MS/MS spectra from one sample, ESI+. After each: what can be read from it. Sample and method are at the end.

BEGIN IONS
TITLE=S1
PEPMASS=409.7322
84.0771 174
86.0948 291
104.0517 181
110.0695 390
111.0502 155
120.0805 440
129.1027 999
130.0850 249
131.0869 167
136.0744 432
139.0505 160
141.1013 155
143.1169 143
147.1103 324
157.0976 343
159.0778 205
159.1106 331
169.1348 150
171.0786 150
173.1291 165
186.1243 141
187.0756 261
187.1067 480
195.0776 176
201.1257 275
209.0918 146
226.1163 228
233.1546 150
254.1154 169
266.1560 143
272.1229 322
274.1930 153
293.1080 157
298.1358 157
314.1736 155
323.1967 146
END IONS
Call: Fragments with one fitting formula: 143.1169 C7H15N2O+, 141.1013 C7H13N2O+, 120.0805 C8H10N+. Commonly read as 120.0805 (phenylalanine immonium), though other structures fit. Retention 1.8 min.

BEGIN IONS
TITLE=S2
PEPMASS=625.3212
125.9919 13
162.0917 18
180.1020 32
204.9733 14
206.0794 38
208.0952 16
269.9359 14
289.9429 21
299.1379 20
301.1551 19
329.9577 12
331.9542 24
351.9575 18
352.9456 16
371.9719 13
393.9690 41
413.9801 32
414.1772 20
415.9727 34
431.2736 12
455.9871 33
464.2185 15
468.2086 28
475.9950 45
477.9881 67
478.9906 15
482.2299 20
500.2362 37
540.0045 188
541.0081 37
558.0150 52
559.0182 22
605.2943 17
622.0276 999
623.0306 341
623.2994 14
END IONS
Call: Ion formula probably C33H45N4O8+. This ion alone may not settle the call. Much of the strong signal is not assigned to this ion. Retention 2.4 min.

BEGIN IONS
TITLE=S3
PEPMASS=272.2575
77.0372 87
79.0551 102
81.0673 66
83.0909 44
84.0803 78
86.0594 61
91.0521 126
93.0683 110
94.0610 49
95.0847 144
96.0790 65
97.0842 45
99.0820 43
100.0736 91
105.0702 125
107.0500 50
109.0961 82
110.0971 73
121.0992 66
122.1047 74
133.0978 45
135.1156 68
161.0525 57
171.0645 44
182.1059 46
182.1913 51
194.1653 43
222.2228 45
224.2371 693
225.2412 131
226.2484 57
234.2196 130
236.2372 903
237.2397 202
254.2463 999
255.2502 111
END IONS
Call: Mass differences fit H2O to 254.2463. Likely formula C16H33NO2 ([M+H]+, ion C16H34NO2+). A better scan would help confirm this. Estimated probability 0.71. Retention 2.8 min.

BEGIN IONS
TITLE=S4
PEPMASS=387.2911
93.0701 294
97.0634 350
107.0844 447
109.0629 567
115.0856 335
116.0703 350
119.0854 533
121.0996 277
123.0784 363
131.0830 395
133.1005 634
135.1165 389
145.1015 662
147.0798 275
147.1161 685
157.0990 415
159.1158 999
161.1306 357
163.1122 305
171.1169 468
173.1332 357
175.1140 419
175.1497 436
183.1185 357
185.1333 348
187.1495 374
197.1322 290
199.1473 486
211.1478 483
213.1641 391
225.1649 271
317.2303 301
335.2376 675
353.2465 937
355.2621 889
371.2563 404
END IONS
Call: Ion formula probably C21H40NO5+. What was isolated is the M+1 isotope of that ion. Retention 2.9 min.

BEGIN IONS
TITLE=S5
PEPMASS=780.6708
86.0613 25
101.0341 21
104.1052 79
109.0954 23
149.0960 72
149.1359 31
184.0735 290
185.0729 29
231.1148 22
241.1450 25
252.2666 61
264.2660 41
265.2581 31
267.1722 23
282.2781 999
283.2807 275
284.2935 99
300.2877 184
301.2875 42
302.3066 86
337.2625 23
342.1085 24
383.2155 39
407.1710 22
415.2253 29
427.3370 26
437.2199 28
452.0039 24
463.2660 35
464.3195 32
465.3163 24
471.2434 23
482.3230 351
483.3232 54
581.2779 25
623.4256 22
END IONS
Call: Probably HexCer 41:1;O2, C47H91NO8, as [M+H-H2O]+. Estimated probability 0.89. Retention 3.3 min.

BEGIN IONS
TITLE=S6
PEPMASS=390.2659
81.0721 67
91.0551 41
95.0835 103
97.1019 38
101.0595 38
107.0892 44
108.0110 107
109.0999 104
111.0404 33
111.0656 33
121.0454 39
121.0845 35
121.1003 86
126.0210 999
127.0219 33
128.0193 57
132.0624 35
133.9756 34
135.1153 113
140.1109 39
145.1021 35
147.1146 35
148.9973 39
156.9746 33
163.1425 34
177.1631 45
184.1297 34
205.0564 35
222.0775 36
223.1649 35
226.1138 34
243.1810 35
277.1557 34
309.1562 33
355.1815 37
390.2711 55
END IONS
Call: Main product ions: 135.1153 C10H15+, 126.0210 C2H8NO3S+, 109.0999 C8H13+, 108.0110 C2H6NO2S+. Probably FA 18:1 amide of taurine, C20H39NO4S, as [M+H]+. Estimated probability 0.76. Retention 4.0 min.

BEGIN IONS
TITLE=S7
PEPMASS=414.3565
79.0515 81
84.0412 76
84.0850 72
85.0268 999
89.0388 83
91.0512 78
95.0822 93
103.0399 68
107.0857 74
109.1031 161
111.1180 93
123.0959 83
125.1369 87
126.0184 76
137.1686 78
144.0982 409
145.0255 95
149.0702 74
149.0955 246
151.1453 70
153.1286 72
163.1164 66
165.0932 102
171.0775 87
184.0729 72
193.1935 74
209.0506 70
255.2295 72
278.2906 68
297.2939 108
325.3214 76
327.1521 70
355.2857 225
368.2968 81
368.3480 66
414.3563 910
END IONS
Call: Main product ions: 193.1935 C14H25+, 149.0955 C10H13O+, 107.0857 C8H11+, 89.0388 C7H5+. Ion formula probably C24H48NO4+. Much of the strong signal is not assigned to this ion. Retention 4.3 min.

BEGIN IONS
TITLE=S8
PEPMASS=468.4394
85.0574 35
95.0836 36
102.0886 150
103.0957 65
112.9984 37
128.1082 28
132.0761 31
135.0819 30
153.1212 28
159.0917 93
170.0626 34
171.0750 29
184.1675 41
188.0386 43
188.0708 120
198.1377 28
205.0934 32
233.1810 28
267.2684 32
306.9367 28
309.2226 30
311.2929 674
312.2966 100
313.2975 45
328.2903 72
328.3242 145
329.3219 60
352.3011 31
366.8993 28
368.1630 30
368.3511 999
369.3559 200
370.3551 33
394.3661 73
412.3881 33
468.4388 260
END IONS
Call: [M+H]+ of C29H57NO3; a weak lead is CCCCCCCCCCCCCCCCCC(=O)OCCN1C(C)(C)CC(O)CC1(C)C or something close to it. A better scan would help confirm this. Estimated probability 0.60. Retention 5.3 min.
Chance of each structure for C29H57NO3 [M+H]+: CCCCCCCCCCCCCCCCCC(=O)OCCN1C(C)(C)CC(O)CC1(C)C: 0.60; other: 0.40

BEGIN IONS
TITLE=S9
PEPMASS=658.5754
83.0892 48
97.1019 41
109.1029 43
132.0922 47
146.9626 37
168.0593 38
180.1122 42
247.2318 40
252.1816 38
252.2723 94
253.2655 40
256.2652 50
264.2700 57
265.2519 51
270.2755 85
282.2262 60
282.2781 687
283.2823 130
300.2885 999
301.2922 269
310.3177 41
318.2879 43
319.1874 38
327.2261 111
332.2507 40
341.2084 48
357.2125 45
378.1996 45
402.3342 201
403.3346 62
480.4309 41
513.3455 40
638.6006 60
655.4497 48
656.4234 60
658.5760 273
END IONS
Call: Probably Cer 42:5;O3, C42H75NO4, as [M+H]+. Estimated probability 0.76. Retention 6.3 min.

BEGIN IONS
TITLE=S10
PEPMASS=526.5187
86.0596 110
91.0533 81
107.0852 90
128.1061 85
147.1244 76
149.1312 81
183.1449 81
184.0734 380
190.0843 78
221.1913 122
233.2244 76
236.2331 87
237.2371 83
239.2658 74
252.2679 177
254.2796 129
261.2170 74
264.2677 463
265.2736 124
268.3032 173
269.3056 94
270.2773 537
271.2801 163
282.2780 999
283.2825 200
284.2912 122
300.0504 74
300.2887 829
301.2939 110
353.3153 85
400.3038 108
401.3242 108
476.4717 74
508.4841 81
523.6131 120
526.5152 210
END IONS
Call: Candidate ion formulas, none certain: C33H68NO3+ (score 0.66, explains 50%). The first would be C33H67NO3 as [M+H]+. Under C33H68NO3+: peaks explained: 300.2887 C18H38NO2+, 282.2780 C18H36NO+, 270.2773 C17H36NO+. Retention 6.3 min.

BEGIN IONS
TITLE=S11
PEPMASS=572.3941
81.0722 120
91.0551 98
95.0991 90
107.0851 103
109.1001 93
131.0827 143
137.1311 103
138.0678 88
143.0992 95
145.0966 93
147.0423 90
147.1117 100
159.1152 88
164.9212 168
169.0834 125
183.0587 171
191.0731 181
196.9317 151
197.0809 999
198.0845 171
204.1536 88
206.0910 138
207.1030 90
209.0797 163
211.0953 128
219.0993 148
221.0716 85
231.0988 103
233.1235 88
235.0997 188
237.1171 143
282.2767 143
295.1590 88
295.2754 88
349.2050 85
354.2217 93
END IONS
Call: Ion formula probably C34H54NO6+. Retention 6.5 min.

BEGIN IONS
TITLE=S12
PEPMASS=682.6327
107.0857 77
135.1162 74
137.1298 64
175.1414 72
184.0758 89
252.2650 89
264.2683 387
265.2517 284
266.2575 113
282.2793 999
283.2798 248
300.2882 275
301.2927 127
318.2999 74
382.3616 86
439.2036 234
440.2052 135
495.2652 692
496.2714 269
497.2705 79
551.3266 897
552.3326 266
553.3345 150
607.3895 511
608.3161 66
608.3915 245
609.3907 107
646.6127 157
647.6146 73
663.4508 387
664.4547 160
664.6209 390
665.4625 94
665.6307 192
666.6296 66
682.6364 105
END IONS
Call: Mass differences fit H2O to 664.6209. Ion formula probably C42H84NO5+. Much of the strong signal is not assigned to this ion. Retention 6.7 min.

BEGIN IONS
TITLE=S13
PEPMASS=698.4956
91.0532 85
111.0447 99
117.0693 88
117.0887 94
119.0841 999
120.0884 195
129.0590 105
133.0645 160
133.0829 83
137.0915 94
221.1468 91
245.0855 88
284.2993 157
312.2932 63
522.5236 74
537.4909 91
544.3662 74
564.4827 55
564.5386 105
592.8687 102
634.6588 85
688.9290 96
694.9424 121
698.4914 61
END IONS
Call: Fragments with one fitting formula: 117.0693 C9H9+, 91.0532 C7H7+. Retention 7.8 min.

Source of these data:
Species: Mus musculus
Mass spectrometer: impact
Material: feces
Genotype: ApoE knockout
Dataset: ApoE-Knockout Mice Hypoxia Antibiotics
Keywords: Fecal, Mouse, Hypoxia
